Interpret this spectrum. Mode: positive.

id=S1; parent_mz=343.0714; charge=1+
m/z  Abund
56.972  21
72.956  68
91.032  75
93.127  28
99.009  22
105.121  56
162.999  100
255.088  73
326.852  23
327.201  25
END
No confident match or formula. Retention 3376 s.

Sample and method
Sample origin: Homo sapiens
Mass spectrometer: Orbitrap Eclipse
Material: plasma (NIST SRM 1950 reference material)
Method: MS/MS in quadrupole linear ion trap
Dataset: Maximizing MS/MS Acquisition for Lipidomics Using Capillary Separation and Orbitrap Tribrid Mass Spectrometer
Keywords: lipidomics, nanoLC, tribrid instrument
